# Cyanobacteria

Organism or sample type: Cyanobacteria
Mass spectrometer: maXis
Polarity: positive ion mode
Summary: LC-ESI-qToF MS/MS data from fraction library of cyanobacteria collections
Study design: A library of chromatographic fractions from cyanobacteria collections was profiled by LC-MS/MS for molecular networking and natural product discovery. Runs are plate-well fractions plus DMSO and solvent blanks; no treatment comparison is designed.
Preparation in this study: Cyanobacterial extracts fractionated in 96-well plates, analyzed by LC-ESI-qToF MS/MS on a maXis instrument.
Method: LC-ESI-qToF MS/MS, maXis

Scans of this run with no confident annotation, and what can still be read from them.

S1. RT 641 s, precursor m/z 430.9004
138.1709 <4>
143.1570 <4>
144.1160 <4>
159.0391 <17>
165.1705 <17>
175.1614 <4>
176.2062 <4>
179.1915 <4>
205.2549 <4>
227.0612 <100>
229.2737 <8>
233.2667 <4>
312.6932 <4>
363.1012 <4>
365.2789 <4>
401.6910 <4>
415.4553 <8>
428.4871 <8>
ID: Likely inorganic or metal-containing ion. This scan alone may not settle the call.

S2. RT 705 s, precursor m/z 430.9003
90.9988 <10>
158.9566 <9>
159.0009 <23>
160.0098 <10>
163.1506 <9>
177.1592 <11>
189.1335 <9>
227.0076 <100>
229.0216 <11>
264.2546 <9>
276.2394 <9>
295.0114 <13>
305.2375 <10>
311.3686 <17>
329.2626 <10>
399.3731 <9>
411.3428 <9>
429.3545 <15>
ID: Likely inorganic or metal-containing ion. This scan alone may not settle the call.

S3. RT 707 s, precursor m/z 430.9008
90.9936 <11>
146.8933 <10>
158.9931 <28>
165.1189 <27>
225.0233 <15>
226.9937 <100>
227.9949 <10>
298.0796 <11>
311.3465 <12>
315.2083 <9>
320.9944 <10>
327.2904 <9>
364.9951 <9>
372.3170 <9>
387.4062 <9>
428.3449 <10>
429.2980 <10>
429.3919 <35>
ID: Likely inorganic or metal-containing ion. This scan alone may not settle the call.

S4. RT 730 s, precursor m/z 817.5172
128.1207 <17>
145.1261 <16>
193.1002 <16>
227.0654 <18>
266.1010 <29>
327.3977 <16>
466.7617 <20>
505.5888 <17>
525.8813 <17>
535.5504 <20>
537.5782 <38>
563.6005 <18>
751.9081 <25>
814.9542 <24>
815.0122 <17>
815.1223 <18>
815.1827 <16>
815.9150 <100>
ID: Ion formula probably C46H73O12+. Another ion of the same compound would help confirm this.

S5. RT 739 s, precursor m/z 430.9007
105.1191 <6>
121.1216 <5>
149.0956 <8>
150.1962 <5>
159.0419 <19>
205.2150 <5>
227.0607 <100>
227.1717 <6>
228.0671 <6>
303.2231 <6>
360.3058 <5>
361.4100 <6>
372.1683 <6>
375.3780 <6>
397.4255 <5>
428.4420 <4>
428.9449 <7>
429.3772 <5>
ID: Likely inorganic or metal-containing ion. This scan alone may not settle the call.

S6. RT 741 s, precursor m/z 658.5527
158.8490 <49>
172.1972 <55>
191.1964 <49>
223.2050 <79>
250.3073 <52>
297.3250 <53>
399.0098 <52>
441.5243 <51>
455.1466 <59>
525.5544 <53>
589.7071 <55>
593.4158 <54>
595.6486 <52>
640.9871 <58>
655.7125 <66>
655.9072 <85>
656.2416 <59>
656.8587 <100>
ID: Ion formula probably C38H74NO7+. The selected precursor is its M+2 isotope peak.

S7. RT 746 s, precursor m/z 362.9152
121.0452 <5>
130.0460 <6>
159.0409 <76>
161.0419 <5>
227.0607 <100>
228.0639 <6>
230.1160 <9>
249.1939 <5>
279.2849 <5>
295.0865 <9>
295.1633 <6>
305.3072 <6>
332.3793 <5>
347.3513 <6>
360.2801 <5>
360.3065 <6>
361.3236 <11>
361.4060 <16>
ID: Likely inorganic or metal-containing ion. This scan alone may not settle the call.
